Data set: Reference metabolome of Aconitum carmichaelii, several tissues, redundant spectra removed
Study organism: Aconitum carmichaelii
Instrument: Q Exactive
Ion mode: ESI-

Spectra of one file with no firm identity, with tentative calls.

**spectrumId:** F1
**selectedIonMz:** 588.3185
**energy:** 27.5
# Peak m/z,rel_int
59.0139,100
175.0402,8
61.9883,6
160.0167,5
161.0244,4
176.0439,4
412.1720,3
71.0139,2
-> Fragments with one fitting formula: 59.0139 C2H3O2-. No formula scored well. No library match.

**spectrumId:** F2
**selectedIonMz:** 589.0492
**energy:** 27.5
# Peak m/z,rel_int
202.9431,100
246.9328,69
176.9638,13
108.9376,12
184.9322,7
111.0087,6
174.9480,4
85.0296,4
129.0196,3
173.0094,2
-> Reads as inorganic or metal-containing ion.

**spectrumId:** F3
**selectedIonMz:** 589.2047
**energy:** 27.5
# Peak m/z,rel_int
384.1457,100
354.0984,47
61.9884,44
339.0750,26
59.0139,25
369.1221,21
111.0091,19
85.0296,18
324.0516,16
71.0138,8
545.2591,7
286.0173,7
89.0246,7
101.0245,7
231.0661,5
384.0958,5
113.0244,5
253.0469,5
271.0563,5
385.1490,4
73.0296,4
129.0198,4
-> Fragments with one fitting formula: 113.0244 C5H5O3-, 111.0091 C5H3O3-, 101.0245 C4H5O3-, 89.0246 C3H5O3-, 85.0296 C4H5O2-, 71.0138 C3H3O2-, 59.0139 C2H3O2-. Formula candidates: C28H33N2O12- 0.11. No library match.

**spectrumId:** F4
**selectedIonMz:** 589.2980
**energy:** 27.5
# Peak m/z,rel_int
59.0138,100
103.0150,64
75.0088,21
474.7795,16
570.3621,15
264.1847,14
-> Fragments with one fitting formula: 75.0088 C2H3O3-, 59.0138 C2H3O2-. Formula candidates: C27H45N2O12- 0.08. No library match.

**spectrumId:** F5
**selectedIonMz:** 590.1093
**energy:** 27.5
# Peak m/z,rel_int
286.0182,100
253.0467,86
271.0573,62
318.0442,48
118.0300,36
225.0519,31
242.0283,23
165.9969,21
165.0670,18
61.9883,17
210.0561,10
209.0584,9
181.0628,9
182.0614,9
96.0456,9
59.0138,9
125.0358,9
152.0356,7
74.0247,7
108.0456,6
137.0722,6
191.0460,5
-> Fragments with one fitting formula: 137.0722 C7H9N2O-, 125.0358 C5H5N2O2-, 108.0456 C6H6NO-, 96.0456 C5H6NO-, 74.0247 C2H4NO2-, 59.0138 C2H3O2-. No formula scored well. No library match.

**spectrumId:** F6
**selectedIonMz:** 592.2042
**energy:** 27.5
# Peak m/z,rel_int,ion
59.0139,100,C2H3O2-
307.1033,57,C12H19O9-
71.0139,45,C3H3O2-
163.0614,36,C6H11O5-
101.0245,31,C4H5O3-
125.0246,30,C6H5O3-
103.0402,27,C4H7O3-
61.9884,26,
89.0245,23,C3H5O3-
85.0296,21,C4H5O2-
73.0294,20,C3H5O2-
119.0350,11,C4H7O4-
97.0297,8,C5H5O2-
83.0141,7,C4H3O2-
96.9602,7,
145.0510,7,C6H9O4-
247.0823,7,C10H15O7-
69.0345,7,C4H5O-
113.0246,5,C5H5O3-
223.0641,5,
227.0720,5,C14H11O3-
143.0358,4,C6H7O4-
-> Tentative composition C28H34NO13-.

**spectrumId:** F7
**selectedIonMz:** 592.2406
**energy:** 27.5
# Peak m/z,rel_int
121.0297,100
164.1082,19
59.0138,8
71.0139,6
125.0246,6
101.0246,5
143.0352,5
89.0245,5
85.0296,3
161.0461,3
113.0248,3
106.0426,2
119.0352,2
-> Formula candidates: C29H38NO12- 0.77. If right, neutral C29H39NO12, [M-H]-. If C29H38NO12-: peaks explained: 164.1082 C10H14NO-, 143.0352 C6H7O4-, 125.0246 C6H5O3-, 121.0297 C7H5O2-, 101.0246 C4H5O3-, 89.0245 C3H5O3-, 71.0139 C3H3O2-, 59.0138 C2H3O2-. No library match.

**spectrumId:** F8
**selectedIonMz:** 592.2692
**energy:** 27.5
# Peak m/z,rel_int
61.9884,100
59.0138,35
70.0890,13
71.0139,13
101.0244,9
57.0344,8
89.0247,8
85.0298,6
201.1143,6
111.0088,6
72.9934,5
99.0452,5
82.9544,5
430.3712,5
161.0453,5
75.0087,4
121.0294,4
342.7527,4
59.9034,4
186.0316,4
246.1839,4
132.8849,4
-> Fragments with one fitting formula: 111.0088 C5H3O3-, 101.0244 C4H5O3-, 99.0452 C5H7O2-, 89.0247 C3H5O3-, 85.0298 C4H5O2-, 72.9934 C2HO3-, 71.0139 C3H3O2-, 59.0138 C2H3O2-, 57.0344 C3H5O-. Formula candidates: C37H38NO6- 0.43. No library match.

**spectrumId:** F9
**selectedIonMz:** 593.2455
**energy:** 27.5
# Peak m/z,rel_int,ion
59.0139,100,C2H3O2-
121.0297,80,C7H5O2-
89.0245,73,C3H5O3-
298.0486,69,C16H10O6-•
149.0458,55,C5H9O5-
71.0139,49,C3H3O2-
101.0245,46,C4H5O3-
473.1093,28,
131.0354,24,C5H7O4-
122.0331,23,
309.0411,19,C17H9O6-
327.0510,18,
285.0406,17,C15H9O6-
73.0296,17,C3H5O2-
297.0404,16,C16H9O6-
85.0297,14,C4H5O2-
533.2635,14,
163.0614,14,C6H11O5-
113.0247,14,C5H5O3-
429.0839,13,
111.0091,11,C5H3O3-
191.0561,11,C7H11O6-
-> Tentative composition C26H41O15-.

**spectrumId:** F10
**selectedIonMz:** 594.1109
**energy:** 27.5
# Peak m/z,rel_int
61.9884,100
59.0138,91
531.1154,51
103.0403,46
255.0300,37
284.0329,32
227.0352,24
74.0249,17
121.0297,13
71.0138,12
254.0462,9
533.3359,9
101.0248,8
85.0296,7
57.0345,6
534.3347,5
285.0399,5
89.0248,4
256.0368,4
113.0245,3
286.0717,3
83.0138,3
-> Formula candidates: C25H24NO16- 0.53. If C25H24NO16-: main product ions: 285.0399 C15H9O6-, 254.0462 C14H8NO4-, 227.0352 C13H7O4-, 121.0297 C7H5O2-, 103.0403 C4H7O3-, 101.0248 C4H5O3-, 85.0296 C4H5O2-, 74.0249 C2H4NO2-, 71.0138 C3H3O2-, 59.0138 C2H3O2-, 57.0345 C3H5O-. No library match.

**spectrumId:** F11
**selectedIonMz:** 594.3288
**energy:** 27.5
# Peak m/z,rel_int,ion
59.0138,100,C2H3O2-
61.9883,17,
71.0140,3,
116.9284,2,
101.0248,2,
-> Tentative composition C31H48NO10-.

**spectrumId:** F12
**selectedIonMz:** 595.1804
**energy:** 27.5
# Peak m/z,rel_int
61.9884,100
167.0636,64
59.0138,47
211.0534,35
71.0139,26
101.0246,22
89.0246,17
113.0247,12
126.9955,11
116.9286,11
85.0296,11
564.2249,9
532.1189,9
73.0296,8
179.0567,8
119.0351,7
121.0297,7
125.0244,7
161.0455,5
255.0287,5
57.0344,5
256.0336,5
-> Fragments with one fitting formula: 125.0244 C6H5O3-, 113.0247 C5H5O3-, 101.0246 C4H5O3-, 89.0246 C3H5O3-, 85.0296 C4H5O2-, 73.0296 C3H5O2-, 71.0139 C3H3O2-, 59.0138 C2H3O2-. Often a marker: 89.0246 (lactate); isomers are possible. No formula scored well. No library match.

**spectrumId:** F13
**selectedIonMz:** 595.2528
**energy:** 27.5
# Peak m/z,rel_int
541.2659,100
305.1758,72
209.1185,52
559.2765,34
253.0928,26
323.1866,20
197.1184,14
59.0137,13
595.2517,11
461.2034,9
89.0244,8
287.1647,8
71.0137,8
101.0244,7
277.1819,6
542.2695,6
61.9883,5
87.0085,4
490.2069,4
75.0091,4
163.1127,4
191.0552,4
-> Losses from the precursor: HCl to 559.2765. Fragments with one fitting formula: 101.0244 C4H5O3-, 89.0244 C3H5O3-, 71.0137 C3H3O2-, 59.0137 C2H3O2-. No formula scored well. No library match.

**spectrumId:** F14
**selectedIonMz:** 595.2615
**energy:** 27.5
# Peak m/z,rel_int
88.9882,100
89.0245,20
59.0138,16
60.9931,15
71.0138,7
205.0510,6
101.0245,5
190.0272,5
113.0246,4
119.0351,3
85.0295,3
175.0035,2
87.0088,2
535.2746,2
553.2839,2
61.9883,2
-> Formula candidates: C26H43O15- 0.90. If C26H43O15-: fragments: 205.0510 C11H9O4-, 101.0245 C4H5O3-, 89.0245 C3H5O3-, 88.9882 C2HO4-, 71.0138 C3H3O2-, 60.9931 CHO3-, 59.0138 C2H3O2-. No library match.

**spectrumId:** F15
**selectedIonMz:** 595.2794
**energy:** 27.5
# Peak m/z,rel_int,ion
595.2798,100,C27H47O12S- precursor
80.9652,60,HO3S-
225.0078,13,C6H9O7S-
164.9865,12,C4H5O5S-
94.9810,12,CH3O3S-
79.9574,9,
59.0139,6,C2H3O2-
71.0139,6,C3H3O2-
78.9861,5,CH3O2S-
134.9759,5,C3H3O4S-
148.9911,5,C4H5O4S-
122.9761,4,C2H3O4S-
152.9863,3,C3H5O5S-
299.0440,3,C9H15O9S-
125.0245,3,C6H5O3-
87.0089,2,C3H3O3-
206.9972,2,C6H7O6S-
97.0297,2,C5H5O2-
106.9809,2,
85.0296,2,
101.0244,1,
96.9602,1,
-> Tentatively the lipid SQMG 18:2;O (C27H48O12S, [M-H]-).

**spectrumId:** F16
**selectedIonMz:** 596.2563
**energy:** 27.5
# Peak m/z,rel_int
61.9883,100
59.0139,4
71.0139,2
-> Formula candidates: C25H42NO15- 0.86; C26H46NO10S2- 0.12. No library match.

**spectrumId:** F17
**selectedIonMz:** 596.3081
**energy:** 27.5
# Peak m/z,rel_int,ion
59.0138,100,C2H3O2-
69.0668,63,
511.2909,25,C27H43O9-
71.0137,25,C3H3O2-
101.0244,21,C4H5O3-
553.3037,20,C29H45O10-
61.9884,19,
89.0245,14,C3H5O3-
73.0292,11,C3H5O2-
161.0458,10,C6H9O5-
436.1439,9,
113.0245,9,C5H5O3-
383.7263,9,
414.1158,9,
172.1022,9,
100.9177,9,
592.6541,9,
477.6532,8,
80.0602,8,
155.8784,8,
-> Tentative composition C30H46NO11-.

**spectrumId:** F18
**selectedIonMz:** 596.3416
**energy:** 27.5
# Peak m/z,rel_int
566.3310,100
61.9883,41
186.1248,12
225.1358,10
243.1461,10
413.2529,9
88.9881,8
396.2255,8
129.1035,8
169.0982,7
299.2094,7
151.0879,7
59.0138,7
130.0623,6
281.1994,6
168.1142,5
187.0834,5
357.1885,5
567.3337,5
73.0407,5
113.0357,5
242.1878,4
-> Losses from the precursor: CH2O to 566.3310. Fragments with one fitting formula: 168.1142 C8H14N3O-, 151.0879 C8H11N2O-, 129.1035 C6H13N2O-, 59.0138 C2H3O2-. No formula scored well. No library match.

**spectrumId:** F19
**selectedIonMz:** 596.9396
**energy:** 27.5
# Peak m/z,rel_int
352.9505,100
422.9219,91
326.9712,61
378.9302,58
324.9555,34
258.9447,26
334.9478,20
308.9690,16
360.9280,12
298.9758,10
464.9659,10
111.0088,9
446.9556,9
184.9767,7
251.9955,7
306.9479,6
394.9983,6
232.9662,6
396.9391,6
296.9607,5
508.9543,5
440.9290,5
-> Reads as inorganic or metal-containing ion.

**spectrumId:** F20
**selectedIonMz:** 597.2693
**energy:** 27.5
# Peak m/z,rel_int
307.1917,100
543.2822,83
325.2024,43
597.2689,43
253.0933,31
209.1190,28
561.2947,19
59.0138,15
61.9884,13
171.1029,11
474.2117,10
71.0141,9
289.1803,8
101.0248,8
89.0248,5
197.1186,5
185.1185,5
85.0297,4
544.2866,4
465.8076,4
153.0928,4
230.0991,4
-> Losses from the precursor: HCl to 561.2947. Fragments with one fitting formula: 171.1029 C9H15O3-, 101.0248 C4H5O3-, 89.0248 C3H5O3-, 71.0141 C3H3O2-, 59.0138 C2H3O2-. No formula scored well. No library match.

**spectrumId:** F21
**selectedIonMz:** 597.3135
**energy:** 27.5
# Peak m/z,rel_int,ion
597.3137,100,C27H49O14- precursor
59.0139,15,C2H3O2-
71.0139,13,C3H3O2-
101.0244,10,C4H5O3-
465.2699,10,C22H41O10-
61.9884,8,
73.0295,6,C3H5O2-
89.0245,5,C3H5O3-
85.0296,5,C4H5O2-
113.0245,4,C5H5O3-
83.0139,3,C4H3O2-
303.2174,3,C16H31O5-
99.0089,3,C4H3O3-
87.0086,2,C3H3O3-
111.0089,2,C5H3O3-
257.2128,2,C15H29O3-
125.0243,2,C6H5O3-
191.0567,2,C7H11O6-
579.3022,1,C27H47O13-
419.2648,1,C21H39O8-
99.0456,1,C5H7O2-
129.0195,1,C5H5O4-
-> Tentative composition C27H49O14-.

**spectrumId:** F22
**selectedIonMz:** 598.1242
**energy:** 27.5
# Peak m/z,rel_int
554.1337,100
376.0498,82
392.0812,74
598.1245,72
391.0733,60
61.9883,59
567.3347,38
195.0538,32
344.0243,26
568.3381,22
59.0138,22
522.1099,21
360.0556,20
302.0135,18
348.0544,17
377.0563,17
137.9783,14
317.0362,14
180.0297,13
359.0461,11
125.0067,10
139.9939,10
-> Losses from the precursor: CO2 to 554.1337. Fragments with one fitting formula: 59.0138 C2H3O2-. No formula scored well. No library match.
